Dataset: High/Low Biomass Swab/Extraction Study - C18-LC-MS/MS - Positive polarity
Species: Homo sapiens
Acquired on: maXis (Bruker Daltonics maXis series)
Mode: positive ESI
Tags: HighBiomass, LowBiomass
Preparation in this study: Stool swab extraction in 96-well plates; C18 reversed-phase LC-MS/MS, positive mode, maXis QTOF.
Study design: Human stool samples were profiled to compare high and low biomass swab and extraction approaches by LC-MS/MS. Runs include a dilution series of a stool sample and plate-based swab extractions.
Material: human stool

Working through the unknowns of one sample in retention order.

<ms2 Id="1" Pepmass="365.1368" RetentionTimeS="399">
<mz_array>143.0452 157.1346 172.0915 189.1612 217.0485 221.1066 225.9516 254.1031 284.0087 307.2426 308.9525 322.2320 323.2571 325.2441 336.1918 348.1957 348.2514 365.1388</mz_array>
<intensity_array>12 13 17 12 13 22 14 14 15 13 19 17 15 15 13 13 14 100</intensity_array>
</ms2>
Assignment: The ion is C20H22NaO5+. Another ion of the same compound would help confirm this. Some main peaks are unassigned, so the spectrum may be mixed.

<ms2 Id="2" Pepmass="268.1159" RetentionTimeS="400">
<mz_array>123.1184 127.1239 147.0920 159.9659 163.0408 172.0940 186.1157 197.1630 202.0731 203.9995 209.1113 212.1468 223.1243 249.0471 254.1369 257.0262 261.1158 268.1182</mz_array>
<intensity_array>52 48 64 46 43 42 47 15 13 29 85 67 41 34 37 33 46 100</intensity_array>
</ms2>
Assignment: Unassigned.

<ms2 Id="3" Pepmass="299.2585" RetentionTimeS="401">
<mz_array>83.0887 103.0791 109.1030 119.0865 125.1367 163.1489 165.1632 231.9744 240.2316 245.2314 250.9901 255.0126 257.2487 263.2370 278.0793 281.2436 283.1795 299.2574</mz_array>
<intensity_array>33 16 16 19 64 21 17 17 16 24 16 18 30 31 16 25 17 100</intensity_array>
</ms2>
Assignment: Ion formula probably C18H35O3+. Some main peaks are unassigned, so the spectrum may be mixed.

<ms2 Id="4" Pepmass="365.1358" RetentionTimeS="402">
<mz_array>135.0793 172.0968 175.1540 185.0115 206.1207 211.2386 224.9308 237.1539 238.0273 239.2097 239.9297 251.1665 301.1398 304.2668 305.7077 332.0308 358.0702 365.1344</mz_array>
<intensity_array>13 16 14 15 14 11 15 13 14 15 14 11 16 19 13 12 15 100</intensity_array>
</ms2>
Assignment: The ion is C20H22NaO5+. Another ion of the same compound would help confirm this. Some main peaks are unassigned, so the spectrum may be mixed.

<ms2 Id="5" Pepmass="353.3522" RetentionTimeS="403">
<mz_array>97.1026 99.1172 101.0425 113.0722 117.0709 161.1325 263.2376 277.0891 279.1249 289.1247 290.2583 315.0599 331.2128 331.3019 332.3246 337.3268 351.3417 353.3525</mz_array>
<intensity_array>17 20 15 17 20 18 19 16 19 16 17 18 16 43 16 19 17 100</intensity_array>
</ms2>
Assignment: Fragments with one fitting formula: 117.0709 C9H9+, 113.0722 C5H9N2O+, 99.1172 C7H15+, 97.1026 C7H13+.

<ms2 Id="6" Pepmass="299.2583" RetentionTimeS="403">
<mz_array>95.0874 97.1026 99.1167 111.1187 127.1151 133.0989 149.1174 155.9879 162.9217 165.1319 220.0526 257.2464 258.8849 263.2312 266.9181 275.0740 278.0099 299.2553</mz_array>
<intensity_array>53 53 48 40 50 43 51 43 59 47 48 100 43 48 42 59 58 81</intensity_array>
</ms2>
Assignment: Ion formula probably C18H35O3+. Some main peaks are unassigned, so the spectrum may be mixed.

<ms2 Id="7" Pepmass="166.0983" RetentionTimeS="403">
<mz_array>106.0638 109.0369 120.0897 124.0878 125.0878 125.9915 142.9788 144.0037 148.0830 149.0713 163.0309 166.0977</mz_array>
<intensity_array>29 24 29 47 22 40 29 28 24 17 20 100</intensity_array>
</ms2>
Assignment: Ion formula probably C8H12N3O+. This scan alone may not settle the call.

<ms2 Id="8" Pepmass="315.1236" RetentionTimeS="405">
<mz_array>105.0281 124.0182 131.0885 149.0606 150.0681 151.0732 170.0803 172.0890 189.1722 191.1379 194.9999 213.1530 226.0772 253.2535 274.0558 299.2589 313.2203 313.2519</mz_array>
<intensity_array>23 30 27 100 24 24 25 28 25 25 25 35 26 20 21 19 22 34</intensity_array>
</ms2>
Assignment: Ion formula probably C18H19O5+. This scan alone may not settle the call. Some main peaks are unassigned, so the spectrum may be mixed.

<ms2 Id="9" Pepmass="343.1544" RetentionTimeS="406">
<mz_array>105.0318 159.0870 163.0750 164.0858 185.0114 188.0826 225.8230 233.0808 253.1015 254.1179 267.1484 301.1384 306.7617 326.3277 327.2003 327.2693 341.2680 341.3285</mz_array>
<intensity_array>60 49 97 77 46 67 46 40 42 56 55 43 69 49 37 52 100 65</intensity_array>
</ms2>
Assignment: Ion formula probably C20H23O5+. Some main peaks are unassigned, so the spectrum may be mixed.

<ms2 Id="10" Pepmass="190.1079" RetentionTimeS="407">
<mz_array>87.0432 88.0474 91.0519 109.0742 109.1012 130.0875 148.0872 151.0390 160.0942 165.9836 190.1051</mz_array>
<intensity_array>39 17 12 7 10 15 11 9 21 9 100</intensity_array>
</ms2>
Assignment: Mass differences fit C2H4O2 to 130.0875. Fragments with one fitting formula: 130.0875 C6H12NO2+, 87.0432 C4H7O2+.

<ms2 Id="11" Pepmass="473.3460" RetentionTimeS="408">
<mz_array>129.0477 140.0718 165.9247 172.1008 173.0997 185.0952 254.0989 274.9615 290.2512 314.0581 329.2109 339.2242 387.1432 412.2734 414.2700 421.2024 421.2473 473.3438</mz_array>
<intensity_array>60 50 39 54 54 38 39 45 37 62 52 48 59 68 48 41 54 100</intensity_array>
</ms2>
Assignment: Mass differences fit C3H9N to 414.2700. Fragments with one fitting formula: 140.0718 C7H10NO2+.

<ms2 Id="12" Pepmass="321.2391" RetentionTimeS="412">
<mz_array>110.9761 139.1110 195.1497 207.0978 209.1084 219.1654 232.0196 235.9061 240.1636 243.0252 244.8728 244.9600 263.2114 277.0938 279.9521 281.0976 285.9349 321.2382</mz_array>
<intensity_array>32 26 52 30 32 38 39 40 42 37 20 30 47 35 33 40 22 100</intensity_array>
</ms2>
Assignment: The ion is C18H34NaO3+. Another ion of the same compound would help confirm this. Some main peaks are unassigned, so the spectrum may be mixed.

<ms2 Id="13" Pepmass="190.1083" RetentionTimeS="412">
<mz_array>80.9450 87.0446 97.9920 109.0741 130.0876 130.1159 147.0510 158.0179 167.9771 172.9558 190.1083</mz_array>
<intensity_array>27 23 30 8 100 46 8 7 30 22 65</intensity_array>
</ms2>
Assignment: Ion formula probably C8H16NO4+.

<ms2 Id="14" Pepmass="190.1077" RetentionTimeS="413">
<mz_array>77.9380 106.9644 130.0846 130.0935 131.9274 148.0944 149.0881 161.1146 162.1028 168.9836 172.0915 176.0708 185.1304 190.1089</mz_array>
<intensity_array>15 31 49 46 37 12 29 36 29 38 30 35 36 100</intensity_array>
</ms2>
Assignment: Ion formula probably C8H16NO4+. This scan alone may not settle the call. Some main peaks are unassigned, so the spectrum may be mixed.

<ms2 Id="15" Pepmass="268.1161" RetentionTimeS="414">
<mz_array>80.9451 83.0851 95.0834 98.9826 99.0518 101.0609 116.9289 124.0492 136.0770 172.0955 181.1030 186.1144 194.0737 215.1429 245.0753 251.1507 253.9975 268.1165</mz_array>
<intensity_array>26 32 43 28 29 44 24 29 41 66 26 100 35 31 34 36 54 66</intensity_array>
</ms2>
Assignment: Fragments with one fitting formula: 101.0609 C5H9O2+, 83.0851 C6H11+.

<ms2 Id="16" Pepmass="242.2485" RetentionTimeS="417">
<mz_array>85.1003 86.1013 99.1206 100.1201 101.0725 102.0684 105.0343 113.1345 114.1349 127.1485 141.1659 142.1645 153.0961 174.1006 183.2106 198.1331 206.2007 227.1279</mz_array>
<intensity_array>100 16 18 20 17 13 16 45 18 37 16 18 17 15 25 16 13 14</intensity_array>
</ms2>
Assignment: Ion formula probably C15H32NO+. Some main peaks are unassigned, so the spectrum may be mixed.

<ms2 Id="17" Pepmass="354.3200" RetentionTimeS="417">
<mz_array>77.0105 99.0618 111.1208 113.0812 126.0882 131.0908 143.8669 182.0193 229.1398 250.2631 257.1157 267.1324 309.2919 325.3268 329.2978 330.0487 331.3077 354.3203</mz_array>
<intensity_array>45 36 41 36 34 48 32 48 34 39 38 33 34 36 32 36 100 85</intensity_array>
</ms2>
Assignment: Fragments with one fitting formula: 113.0812 C4H9N4+.

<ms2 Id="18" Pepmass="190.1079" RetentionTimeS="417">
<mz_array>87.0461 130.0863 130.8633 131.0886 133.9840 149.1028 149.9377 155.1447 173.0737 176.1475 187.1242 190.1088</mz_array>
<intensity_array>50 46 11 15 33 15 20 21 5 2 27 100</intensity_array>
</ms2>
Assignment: Ion formula probably C8H16NO4+. This scan alone may not settle the call.

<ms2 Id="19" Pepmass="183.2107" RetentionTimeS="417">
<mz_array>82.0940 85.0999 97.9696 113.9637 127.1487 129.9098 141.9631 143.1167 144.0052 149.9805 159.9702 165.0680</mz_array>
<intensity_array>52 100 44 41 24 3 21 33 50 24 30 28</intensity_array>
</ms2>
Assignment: Mass differences fit C4H8 to 127.1487. Fragments with one fitting formula: 127.1487 C9H19+, 85.0999 C6H13+.

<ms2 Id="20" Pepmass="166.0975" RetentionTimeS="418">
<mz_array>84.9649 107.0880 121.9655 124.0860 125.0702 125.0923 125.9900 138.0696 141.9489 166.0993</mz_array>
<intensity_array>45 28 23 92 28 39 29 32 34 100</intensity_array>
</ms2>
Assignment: Ion formula probably C8H12N3O+. This scan alone may not settle the call.

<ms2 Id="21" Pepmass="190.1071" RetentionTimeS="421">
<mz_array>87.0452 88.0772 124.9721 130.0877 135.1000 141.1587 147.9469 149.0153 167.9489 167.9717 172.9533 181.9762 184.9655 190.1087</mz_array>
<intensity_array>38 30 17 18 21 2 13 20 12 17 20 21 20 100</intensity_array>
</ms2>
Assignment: Ion formula probably C8H16NO4+. This scan alone may not settle the call.

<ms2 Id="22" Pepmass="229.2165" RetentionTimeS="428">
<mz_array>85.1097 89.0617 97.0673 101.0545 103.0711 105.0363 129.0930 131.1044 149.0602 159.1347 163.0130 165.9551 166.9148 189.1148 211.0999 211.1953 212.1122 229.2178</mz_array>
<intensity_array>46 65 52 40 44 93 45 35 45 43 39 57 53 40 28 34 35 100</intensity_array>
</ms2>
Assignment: The ion is C14H29O2+. This scan alone may not settle the call. Some main peaks are unassigned, so the spectrum may be mixed.

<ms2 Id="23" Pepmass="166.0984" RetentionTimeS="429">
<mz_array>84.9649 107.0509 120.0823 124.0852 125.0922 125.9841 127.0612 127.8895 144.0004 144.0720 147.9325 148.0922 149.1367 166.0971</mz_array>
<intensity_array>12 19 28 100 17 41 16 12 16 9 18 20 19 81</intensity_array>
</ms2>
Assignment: The ion is C8H12N3O+. This scan alone may not settle the call. Some main peaks are unassigned, so the spectrum may be mixed.

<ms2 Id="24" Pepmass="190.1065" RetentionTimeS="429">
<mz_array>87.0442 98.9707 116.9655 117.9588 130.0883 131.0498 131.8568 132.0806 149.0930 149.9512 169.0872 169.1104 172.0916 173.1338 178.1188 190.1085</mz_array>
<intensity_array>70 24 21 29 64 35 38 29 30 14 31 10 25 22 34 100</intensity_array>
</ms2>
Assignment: Ion formula probably C8H16NO4+. This scan alone may not settle the call. Some main peaks are unassigned, so the spectrum may be mixed.

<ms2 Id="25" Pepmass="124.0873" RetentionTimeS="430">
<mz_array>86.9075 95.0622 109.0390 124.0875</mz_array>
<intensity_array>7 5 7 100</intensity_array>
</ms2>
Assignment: Ion formula probably C6H10N3+. This scan alone may not settle the call.
